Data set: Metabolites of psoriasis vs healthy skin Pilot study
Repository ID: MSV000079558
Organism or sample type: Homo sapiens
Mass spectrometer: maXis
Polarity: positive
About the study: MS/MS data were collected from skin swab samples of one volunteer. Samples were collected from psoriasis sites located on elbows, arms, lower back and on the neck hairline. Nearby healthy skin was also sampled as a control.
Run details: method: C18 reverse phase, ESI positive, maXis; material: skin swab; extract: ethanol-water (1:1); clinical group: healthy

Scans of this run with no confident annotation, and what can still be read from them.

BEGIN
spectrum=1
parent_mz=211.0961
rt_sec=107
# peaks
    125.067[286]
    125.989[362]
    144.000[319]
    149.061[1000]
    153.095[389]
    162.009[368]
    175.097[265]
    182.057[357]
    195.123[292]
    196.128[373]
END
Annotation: Tentative composition C11H15O4+. This scan alone may not settle the call. Much of the strong signal is not assigned to this ion.

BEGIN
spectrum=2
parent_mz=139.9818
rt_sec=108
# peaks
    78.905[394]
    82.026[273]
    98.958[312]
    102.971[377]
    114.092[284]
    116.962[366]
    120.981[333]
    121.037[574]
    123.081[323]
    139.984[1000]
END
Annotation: No formula scored well. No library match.

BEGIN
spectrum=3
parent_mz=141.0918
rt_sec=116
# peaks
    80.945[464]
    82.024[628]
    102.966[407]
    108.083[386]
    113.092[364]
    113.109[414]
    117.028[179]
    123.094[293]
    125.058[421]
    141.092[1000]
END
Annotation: Tentative composition C8H13O2+. This scan alone may not settle the call. Much of the strong signal is not assigned to this ion.

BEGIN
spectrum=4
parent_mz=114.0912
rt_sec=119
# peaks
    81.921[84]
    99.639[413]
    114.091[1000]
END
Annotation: Composition C6H12NO+; not identified further. This scan alone may not settle the call.

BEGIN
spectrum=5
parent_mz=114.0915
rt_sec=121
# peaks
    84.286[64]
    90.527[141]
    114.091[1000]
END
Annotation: Composition C6H12NO+; not identified further. This scan alone may not settle the call.

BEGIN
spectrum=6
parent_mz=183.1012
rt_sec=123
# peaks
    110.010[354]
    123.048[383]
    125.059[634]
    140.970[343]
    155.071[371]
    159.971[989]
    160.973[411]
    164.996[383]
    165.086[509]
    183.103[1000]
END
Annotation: Mass differences fit C2H4 to 155.071. Small ions: 155.071 C8H11O3+. No formula scored well. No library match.

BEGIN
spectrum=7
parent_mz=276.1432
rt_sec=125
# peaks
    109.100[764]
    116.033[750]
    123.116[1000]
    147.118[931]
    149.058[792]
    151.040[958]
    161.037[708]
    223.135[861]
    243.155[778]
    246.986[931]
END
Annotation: Small ions: 109.100 C8H13+. No formula scored well. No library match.

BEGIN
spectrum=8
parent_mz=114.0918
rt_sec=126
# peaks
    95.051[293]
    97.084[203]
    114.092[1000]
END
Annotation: Tentative composition C6H12NO+. This scan alone may not settle the call.

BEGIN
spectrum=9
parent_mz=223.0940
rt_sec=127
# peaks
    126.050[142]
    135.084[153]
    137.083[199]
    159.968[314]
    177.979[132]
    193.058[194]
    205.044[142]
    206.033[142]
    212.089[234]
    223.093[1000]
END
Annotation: Tentative composition C10H16NaO4+. Another ion of the same compound would help confirm this. Much of the strong signal is not assigned to this ion.

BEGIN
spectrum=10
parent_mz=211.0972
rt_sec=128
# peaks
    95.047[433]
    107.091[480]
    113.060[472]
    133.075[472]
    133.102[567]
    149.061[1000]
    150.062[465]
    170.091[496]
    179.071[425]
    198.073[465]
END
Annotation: Tentative composition C11H15O4+. This scan alone may not settle the call. Much of the strong signal is not assigned to this ion.

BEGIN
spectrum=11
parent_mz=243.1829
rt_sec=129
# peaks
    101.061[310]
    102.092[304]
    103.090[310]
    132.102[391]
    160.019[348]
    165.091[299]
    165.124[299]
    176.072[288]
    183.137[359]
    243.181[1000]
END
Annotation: Small ions: 132.102 C6H14NO2+, 102.092 C5H12NO+. No formula scored well. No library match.

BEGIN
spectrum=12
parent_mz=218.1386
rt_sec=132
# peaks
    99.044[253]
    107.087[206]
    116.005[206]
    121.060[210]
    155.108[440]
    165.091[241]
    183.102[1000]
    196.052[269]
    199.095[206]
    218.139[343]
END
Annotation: Composition C10H20NO4+; not identified further.

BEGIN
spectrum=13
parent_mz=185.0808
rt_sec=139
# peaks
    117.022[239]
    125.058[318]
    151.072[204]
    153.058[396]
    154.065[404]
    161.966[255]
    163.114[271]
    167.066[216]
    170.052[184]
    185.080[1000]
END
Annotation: C9H13O4+; most likely C9H12O4 as [M+H]+. No structure assigned. Much of the strong signal is not assigned to this ion.

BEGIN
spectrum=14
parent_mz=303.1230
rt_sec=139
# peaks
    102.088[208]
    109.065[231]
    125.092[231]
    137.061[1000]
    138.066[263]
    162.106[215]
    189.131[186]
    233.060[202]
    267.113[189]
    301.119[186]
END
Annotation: Tentative composition C17H19O5+. Much of the strong signal is not assigned to this ion.

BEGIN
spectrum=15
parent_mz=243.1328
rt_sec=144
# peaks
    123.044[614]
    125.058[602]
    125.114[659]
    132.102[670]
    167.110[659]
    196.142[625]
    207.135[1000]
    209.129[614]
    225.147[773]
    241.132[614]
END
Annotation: Small ions: 132.102 C6H14NO2+. No formula scored well. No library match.

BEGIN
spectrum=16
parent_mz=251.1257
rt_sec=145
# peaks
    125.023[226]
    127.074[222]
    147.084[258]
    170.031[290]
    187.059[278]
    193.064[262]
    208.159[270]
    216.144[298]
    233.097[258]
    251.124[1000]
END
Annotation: Tentative composition C12H20NaO4+. This scan alone may not settle the call. Much of the strong signal is not assigned to this ion.

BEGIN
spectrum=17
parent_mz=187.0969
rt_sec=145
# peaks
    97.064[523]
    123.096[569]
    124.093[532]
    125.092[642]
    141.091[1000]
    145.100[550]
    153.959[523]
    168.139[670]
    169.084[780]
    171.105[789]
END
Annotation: Composition C9H15O4+; not identified further. Much of the strong signal is not assigned to this ion.

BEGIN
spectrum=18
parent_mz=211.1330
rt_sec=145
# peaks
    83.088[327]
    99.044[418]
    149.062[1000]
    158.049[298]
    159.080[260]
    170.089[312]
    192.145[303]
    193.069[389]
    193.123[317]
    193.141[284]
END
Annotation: C12H19O3+; most likely C12H18O3 as [M+H]+. No structure assigned. Much of the strong signal is not assigned to this ion.

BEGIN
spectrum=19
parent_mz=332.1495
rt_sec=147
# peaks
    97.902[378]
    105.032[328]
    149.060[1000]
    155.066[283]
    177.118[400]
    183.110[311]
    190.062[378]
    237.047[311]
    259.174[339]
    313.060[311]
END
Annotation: Tentative composition C18H22NO5+. Much of the strong signal is not assigned to this ion.

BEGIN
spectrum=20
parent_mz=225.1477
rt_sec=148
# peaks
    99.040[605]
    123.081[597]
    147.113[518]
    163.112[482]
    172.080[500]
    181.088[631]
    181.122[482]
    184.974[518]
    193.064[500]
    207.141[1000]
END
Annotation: Tentative composition C13H21O3+. This scan alone may not settle the call. Much of the strong signal is not assigned to this ion.

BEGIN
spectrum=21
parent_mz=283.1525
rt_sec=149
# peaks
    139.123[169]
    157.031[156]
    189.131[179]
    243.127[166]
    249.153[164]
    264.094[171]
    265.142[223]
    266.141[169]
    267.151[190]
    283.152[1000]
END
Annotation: Mass differences fit H2O to 265.142. Small ions: 139.123 C8H15N2+. No formula scored well. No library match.

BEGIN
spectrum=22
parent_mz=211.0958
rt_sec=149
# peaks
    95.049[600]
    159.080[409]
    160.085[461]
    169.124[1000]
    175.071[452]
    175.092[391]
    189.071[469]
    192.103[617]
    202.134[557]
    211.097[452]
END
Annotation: Tentative composition C11H15O4+. This scan alone may not settle the call. Much of the strong signal is not assigned to this ion.

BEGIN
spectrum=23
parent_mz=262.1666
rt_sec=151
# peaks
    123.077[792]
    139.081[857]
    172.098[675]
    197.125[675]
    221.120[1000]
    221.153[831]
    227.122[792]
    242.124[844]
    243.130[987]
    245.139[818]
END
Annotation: Mass differences fit NH3 to 245.139. No formula scored well. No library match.

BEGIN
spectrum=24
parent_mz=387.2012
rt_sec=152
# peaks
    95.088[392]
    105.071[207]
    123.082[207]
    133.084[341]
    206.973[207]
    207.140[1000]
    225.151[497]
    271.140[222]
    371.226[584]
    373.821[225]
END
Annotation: Tentative composition C19H31O8+. Much of the strong signal is not assigned to this ion.

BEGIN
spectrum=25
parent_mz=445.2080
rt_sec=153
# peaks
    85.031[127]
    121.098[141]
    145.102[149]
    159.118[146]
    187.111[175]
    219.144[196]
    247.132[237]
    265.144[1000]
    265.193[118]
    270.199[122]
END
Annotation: Likely dihydrophaseic acid 4-O-glucoside, CC(C=CC1(O)C2(C)COC1(C)CC(OC1OC(CO)C(O)C(O)C1O)C2)=CC(=O)O or a close isomer (C21H32O10, [M+H]+). Likely class: Prenol lipids.
Peak formulas, by exact mass: 145.102 C11H13+; 159.118 C12H15+; 187.111 C13H15O+; 247.132 C15H19O3+; 265.144 C15H21O4+; 270.199 C19H26O+•
Structure candidates for C21H32O10 [M+H]+, most likely first: dihydrophaseic acid 4-O-glucoside, CC(C=CC1(O)C2(C)COC1(C)CC(OC1OC(CO)C(O)C(O)C1O)C2)=CC(=O)O: 0.80; other: 0.20

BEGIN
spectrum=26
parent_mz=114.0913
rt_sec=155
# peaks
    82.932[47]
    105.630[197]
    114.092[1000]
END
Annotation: Tentative composition C6H12NO+. This scan alone may not settle the call.

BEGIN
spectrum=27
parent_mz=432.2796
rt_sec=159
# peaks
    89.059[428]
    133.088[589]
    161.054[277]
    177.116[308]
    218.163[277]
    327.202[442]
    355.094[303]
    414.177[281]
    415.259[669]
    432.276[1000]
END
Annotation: Small ions: 89.059 C4H9O2+. Possible markers: 89.059 (polyethylene glycol unit). No formula scored well. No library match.

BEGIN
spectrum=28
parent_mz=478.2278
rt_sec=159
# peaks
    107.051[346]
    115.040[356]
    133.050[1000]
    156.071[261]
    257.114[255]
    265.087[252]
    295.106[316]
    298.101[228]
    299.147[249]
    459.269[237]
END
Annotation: Composition C21H36NO11+; not identified further. This scan alone may not settle the call. Much of the strong signal is not assigned to this ion.

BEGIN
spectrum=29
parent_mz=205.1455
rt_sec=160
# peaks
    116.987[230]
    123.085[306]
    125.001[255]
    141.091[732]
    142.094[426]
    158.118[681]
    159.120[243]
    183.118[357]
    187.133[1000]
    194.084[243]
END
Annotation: No formula scored well. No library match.

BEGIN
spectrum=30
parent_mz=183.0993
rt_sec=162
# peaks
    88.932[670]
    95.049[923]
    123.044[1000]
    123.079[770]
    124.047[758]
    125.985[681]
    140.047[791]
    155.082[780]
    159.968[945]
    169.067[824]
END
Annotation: Tentative composition C8H16NaO3+. Another ion of the same compound would help confirm this. Much of the strong signal is not assigned to this ion.

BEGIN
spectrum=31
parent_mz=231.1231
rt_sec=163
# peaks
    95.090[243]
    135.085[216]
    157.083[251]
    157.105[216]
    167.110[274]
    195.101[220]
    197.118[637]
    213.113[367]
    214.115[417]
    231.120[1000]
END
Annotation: Mass differences fit H2O to 213.113, 2 H2O to 195.101. No formula scored well. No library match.

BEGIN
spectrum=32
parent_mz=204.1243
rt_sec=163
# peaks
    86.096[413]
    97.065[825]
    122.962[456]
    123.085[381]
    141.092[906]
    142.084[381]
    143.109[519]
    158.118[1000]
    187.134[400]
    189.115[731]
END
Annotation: Tentative composition C9H18NO4+. This scan alone may not settle the call. Much of the strong signal is not assigned to this ion.

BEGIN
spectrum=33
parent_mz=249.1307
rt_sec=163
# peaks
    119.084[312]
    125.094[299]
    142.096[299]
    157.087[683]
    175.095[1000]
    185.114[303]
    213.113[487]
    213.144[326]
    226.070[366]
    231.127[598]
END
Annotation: Mass differences fit CH2O2 + H2O to 185.114. No formula scored well. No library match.

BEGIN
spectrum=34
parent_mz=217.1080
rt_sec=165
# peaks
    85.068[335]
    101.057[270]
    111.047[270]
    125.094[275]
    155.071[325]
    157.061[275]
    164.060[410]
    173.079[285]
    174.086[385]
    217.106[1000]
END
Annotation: Tentative composition C10H17O5+. This scan alone may not settle the call. Much of the strong signal is not assigned to this ion.
